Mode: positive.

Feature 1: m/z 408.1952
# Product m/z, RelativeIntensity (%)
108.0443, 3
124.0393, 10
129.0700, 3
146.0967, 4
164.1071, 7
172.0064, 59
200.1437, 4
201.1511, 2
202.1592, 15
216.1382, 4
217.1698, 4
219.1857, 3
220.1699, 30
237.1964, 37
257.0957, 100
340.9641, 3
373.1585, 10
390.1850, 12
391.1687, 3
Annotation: Precursor loses H2O to 390.1850, H2O + NH3 to 373.1585. Candidate ion formulas, none certain: C20H30N3O4S+, score 0.69. If right, neutral C20H29N3O4S, [M+H]+. Under C20H30N3O4S+: fragments: 390.1850 C20H28N3O3S+, 373.1585 C20H25N2O3S+, 257.0957 C11H17N2O3S+, 237.1964 C14H25N2O+, 220.1699 C14H22NO+, 217.1698 C14H21N2+, 216.1382 C14H18NO+, 202.1592 C14H20N+, 200.1437 C14H18N+, 172.0064 C6H6NO3S+, 164.1071 C10H14NO+, 146.0967 C10H12N+, 124.0393 C6H6NO2+. tR 7.4 min.

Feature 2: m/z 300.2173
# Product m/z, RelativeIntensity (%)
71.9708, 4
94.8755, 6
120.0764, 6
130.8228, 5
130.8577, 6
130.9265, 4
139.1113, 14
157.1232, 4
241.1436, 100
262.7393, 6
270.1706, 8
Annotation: Ion formula probably C16H30NO4+. This scan alone may not settle the call. Estimated probability 0.88. tR 7.4 min.
Assigned peaks: m/z 241.1436 C13H21O4+ (C3H9N lost) | m/z 139.1113 C9H15O+

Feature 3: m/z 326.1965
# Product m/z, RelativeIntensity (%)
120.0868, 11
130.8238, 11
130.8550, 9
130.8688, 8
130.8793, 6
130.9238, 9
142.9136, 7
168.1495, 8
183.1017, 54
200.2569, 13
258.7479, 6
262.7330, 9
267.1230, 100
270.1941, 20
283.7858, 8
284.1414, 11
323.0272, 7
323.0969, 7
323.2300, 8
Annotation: Ion formula probably C17H28NO5+. This scan alone may not settle the call. Estimated probability 0.87. tR 7.6 min.
Assigned peaks: m/z 267.1230 C14H19O5+ (C3H9N lost) | m/z 183.1017 C10H15O3+

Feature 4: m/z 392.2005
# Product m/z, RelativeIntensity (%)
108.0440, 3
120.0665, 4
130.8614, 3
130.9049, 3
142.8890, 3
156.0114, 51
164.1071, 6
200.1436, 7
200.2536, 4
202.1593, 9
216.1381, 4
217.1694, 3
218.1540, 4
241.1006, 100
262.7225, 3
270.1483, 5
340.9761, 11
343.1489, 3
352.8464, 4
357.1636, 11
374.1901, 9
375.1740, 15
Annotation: [M+H]+ of C20H29N3O3S; a weak lead is CC(C)CN(CC(O)C(N)Cc1ccccc1)S(=O)(=O)c1ccc(N)cc1 or something close to it. Class: Benzene and substituted derivatives. Estimated probability 0.52. tR 7.8 min.
Assigned peaks: m/z 375.1740 C20H27N2O3S+ (NH3 lost) | m/z 374.1901 C20H28N3O2S+ (H2O lost) | m/z 357.1636 C20H25N2O2S+ (H2O + NH3 lost) | m/z 270.1483 C17H20NO2+ | m/z 241.1006 C11H17N2O2S+ | m/z 218.1540 C14H20NO+ | m/z 216.1381 C14H18NO+ | m/z 202.1593 C14H20N+ | m/z 200.1436 C14H18N+ | m/z 164.1071 C10H14NO+ | m/z 156.0114 C6H6NO2S+
Chance of each structure for C20H29N3O3S [M+H]+: CC(C)CN(CC(O)C(N)Cc1ccccc1)S(=O)(=O)c1ccc(N)cc1: 0.41 | other: 0.59

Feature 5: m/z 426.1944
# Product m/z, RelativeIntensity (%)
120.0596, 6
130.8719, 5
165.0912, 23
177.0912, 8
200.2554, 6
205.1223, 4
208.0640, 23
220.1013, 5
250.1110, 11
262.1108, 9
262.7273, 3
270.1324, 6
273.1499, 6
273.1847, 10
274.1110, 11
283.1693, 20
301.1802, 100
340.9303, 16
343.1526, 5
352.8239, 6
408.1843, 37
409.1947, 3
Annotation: Ion formula probably C21H32NO6S+. Estimated probability 0.55. tR 7.8 min.
Assigned peaks: m/z 408.1843 C21H30NO5S+ (H2O lost) | m/z 343.1526 C20H23O5+ (CH9NOS lost) | m/z 301.1802 C19H25O3+ | m/z 283.1693 C19H23O2+ | m/z 274.1110 C12H20NO4S+ | m/z 273.1847 C18H25O2+ | m/z 270.1324 C13H20NO5+ | m/z 262.1108 C11H20NO4S+ | m/z 250.1110 C10H20NO4S+ | m/z 208.0640 C7H14NO4S+ | m/z 177.0912 C11H13O2+ | m/z 165.0912 C10H13O2+

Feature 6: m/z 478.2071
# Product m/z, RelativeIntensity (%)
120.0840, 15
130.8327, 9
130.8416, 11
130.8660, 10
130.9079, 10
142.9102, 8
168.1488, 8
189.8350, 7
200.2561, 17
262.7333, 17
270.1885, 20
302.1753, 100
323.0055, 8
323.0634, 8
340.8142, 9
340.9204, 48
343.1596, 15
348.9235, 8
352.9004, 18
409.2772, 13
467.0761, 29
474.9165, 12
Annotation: Ion formula probably C24H32NO9+. This scan alone may not settle the call. Some main peaks are unassigned, so the spectrum may be mixed. tR 7.9 min.

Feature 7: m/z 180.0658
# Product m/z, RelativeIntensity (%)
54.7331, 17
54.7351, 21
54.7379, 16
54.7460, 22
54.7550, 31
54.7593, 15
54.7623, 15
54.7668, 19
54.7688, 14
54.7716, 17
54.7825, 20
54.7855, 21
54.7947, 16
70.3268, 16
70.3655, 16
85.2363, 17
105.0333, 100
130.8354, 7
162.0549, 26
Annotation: C9H10NO3+; most likely C9H9NO3 as [M+H]+. No structure assigned. Some main peaks are unassigned, so the spectrum may be mixed. tR 8.1 min.

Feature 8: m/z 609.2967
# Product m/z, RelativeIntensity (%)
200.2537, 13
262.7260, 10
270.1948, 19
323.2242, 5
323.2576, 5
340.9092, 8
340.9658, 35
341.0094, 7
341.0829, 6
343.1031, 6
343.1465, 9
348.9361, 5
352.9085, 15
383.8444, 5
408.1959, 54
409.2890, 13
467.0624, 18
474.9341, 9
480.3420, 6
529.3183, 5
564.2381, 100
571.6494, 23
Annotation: Ion formula probably C37H41N2O6+. This scan alone may not settle the call. Estimated probability 0.85. tR 8.1 min.
Assigned peaks: m/z 564.2381 C35H34NO6+ (C2H7N lost) | m/z 409.2890 C31H37+ | m/z 408.1959 C28H26NO2+ | m/z 343.1465 C27H19+

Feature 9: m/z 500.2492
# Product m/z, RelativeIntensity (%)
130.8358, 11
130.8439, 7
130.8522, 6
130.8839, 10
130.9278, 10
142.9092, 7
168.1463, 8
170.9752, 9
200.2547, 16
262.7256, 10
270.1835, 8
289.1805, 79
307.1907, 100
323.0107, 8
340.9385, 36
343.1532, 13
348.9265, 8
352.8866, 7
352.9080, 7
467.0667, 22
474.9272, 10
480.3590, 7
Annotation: Ion formula probably C24H38NO10+. tR 8.2 min.

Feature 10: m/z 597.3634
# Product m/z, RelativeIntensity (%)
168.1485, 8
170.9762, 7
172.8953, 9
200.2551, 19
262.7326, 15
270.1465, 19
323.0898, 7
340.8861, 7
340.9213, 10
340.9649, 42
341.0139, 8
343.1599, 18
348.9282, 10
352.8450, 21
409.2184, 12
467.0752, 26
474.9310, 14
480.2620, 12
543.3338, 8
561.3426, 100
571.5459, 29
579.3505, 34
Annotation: Ion formula probably C32H53O10+. Some main peaks are unassigned, so the spectrum may be mixed. tR 8.4 min.

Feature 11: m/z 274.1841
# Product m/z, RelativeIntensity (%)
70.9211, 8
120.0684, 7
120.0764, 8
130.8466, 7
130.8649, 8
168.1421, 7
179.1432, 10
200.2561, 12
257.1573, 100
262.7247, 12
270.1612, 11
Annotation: Ion formula probably C14H28NO2S+. This scan alone may not settle the call. Estimated probability 0.69. tR 8.4 min.
Assigned peaks: m/z 257.1573 C14H25O2S+ (NH3 lost) | m/z 179.1432 C12H19O+ (C2H9NOS lost)

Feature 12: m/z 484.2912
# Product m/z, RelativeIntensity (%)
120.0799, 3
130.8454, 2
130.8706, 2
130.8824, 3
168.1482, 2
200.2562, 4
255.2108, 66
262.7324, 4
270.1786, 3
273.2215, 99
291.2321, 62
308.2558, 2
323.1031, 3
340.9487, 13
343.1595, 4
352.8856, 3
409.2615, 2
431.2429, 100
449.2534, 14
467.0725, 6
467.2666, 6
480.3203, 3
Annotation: [M+NH4]+ of C25H38O8; a weak lead is Androsterone glucuronide, CC12CCC3C(CCC4CC(OC5OC(C(=O)O)C(O)C(O)C5O)CCC43C)C1CCC2=O or something close to it. Class: Steroids and steroid derivatives. Estimated probability 0.55. tR 8.7 min.
Assigned peaks: m/z 449.2534 C25H37O7+ (H2O + NH3 lost) | m/z 431.2429 C25H35O6+ (2 H2O + NH3 lost) | m/z 291.2321 C19H31O2+ | m/z 273.2215 C19H29O+ | m/z 255.2108 C19H27+
Chance of each structure for C25H38O8 [M+NH4]+: Androsterone glucuronide, CC12CCC3C(CCC4CC(OC5OC(C(=O)O)C(O)C(O)C5O)CCC43C)C1CCC2=O: 0.55 | 5alpha-dihydrotestosterone 17-O-(beta-glucuronate), CC12CCC(=O)CC1CCC1C2CCC2(C)C(OC3OC(C(=O)O)C(O)C(O)C3O)CCC12: 0.13 | CC12CCC3C(CCC4CC(OC(=O)C5OC(O)C(O)C(O)C5O)CCC43C)C1CCC2=O: 0.07 | other: 0.25

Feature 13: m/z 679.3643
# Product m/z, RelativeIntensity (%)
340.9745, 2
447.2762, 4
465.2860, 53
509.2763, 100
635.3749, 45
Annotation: Ion formula probably C36H51N6O5S+. Estimated probability 0.74. tR 9.0 min.

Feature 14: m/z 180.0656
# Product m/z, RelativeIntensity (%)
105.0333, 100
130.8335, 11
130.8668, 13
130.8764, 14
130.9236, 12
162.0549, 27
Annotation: C9H10NO3+; most likely C9H9NO3 as [M+H]+. No structure assigned. Estimated probability 0.78. tR 9.0 min.
Assigned peaks: m/z 162.0549 C9H8NO2+ (H2O lost) | m/z 105.0333 C7H5O+ (C2H5NO2 lost)
Chance of each structure for C9H9NO3 [M+H]+: Hippuric acid, O=C(O)CNC(=O)c1ccccc1: 0.10 | other: 0.90

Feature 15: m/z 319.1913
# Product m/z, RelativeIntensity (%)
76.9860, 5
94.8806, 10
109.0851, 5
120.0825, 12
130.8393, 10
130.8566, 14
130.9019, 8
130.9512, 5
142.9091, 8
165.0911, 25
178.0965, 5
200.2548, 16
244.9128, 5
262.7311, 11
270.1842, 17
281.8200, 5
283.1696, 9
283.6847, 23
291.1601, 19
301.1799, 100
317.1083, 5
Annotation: Precursor loses H2O to 301.1799, C2H4 to 291.1601. tR 9.4 min.

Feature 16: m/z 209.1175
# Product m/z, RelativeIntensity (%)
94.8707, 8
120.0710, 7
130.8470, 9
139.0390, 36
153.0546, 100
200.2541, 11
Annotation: C12H17O3+; most likely C12H16O3 as [M+H]+. No structure assigned. Estimated probability 0.72. tR 9.6 min.
Assigned peaks: m/z 153.0546 C8H9O3+ (C4H8 lost) | m/z 139.0390 C7H7O3+ (C5H10 lost)

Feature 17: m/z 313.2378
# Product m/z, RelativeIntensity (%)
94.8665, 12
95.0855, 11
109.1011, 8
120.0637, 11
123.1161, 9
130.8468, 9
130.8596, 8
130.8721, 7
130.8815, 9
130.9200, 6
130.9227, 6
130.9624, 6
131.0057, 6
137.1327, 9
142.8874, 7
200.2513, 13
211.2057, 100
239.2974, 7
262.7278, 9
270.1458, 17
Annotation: The ion is C18H33O4+. This scan alone may not settle the call. Estimated probability 0.94. tR 9.7 min.
Assigned peaks: m/z 211.2057 C14H27O+ | m/z 137.1327 C10H17+ | m/z 123.1161 C9H15+ | m/z 109.1011 C8H13+ | m/z 95.0855 C7H11+

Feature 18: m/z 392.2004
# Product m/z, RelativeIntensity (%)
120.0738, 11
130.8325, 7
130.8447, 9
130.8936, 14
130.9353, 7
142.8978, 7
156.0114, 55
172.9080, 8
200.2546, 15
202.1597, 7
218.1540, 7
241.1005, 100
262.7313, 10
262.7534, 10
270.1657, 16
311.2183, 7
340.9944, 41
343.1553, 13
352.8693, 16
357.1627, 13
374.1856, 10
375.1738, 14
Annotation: Ion formula probably C20H30N3O3S+. Class: Benzene and substituted derivatives. Estimated probability 0.57. tR 9.7 min.
Assigned peaks: m/z 375.1738 C20H27N2O3S+ (NH3 lost) | m/z 357.1627 C20H25N2O2S+ (H2O + NH3 lost) | m/z 241.1005 C11H17N2O2S+ | m/z 218.1540 C14H20NO+ | m/z 156.0114 C6H6NO2S+
Chance of each structure for C20H29N3O3S [M+H]+: CC(C)CN(CC(O)C(N)Cc1ccccc1)S(=O)(=O)c1ccc(N)cc1: 0.38 | CC(C)CN(CCC(N)Cc1ccc(O)cc1)S(=O)(=O)c1ccc(N)cc1 (in silico): 0.03 | other: 0.59

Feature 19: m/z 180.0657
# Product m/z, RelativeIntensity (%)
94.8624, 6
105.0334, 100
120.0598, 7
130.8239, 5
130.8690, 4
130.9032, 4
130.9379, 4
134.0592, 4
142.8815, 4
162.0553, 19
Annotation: Likely Hippuric acid, O=C(O)CNC(=O)c1ccccc1 (C9H9NO3, [M+H]+). Class: Benzene and substituted derivatives. Estimated probability 0.89. tR 9.9 min.
Assigned peaks: m/z 162.0553 C9H8NO2+ (H2O lost) | m/z 105.0334 C7H5O+ benzoyl
Chance of each structure for C9H9NO3 [M+H]+: Hippuric acid, O=C(O)CNC(=O)c1ccccc1: 0.89 | other: 0.11

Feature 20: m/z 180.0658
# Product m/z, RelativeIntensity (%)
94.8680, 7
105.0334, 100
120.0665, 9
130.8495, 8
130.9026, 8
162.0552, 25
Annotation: [M+H]+ of C9H9NO3; a weak lead is Hippuric acid, O=C(O)CNC(=O)c1ccccc1 or something close to it. Class: Benzene and substituted derivatives. Estimated probability 0.65. tR 10.6 min.
Assigned peaks: m/z 162.0552 C9H8NO2+ (H2O lost) | m/z 105.0334 C7H5O+ (C2H5NO2 lost)
Chance of each structure for C9H9NO3 [M+H]+: Hippuric acid, O=C(O)CNC(=O)c1ccccc1: 0.39 | other: 0.61

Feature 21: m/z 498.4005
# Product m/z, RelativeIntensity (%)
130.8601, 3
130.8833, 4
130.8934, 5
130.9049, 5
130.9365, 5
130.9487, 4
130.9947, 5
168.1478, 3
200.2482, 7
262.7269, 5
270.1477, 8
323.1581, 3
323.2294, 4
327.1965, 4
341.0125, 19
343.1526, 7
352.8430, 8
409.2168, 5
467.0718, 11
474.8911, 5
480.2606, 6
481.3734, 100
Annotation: Precursor loses NH3 to 481.3734. tR 11.2 min.

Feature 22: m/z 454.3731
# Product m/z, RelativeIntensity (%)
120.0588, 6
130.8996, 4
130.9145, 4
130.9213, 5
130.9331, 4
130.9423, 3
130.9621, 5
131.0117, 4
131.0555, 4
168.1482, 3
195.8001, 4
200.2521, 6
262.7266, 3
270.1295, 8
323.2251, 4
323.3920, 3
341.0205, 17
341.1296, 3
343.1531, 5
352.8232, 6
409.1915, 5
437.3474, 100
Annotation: Not annotated. tR 11.2 min.

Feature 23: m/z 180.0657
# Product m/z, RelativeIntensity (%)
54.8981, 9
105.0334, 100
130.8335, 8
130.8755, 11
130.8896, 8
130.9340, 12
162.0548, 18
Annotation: [M+H]+ of C9H9NO3; a weak lead is Hippuric acid, O=C(O)CNC(=O)c1ccccc1 or something close to it. Class: Benzene and substituted derivatives. Estimated probability 0.63. tR 11.5 min.
Assigned peaks: m/z 162.0548 C9H8NO2+ (H2O lost) | m/z 105.0334 C7H5O+ (C2H5NO2 lost)
Chance of each structure for C9H9NO3 [M+H]+: Hippuric acid, O=C(O)CNC(=O)c1ccccc1: 0.38 | other: 0.62

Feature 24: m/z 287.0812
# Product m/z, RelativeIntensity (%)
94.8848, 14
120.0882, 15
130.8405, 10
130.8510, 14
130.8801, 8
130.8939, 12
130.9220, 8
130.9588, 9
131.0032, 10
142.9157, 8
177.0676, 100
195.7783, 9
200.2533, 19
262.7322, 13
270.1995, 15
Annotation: Ion formula probably C9H21O6P2+. This scan alone may not settle the call. Some main peaks are unassigned, so the spectrum may be mixed. tR 11.7 min.

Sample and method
Organism or sample type: Homo sapiens
MS platform: LTQ Orbitrap
Study design: Postprandial urine metabolomics in a randomized, single-blinded, two-arm trial of bilberry (Vaccinium myrtillus) and blueberry (Vaccinium corymbosum) supplements. Urine was collected at baseline and several times after intake to follow metabolite kinetics. The data were used to test feature-based molecular networking with nutrition-specific spectral libraries.
Method: positive ionization, DDA, LTQ Orbitrap
Treatment: blueberry (Vaccinium corymbosum) supplement
Time: 360 min
Material: urine
Dataset: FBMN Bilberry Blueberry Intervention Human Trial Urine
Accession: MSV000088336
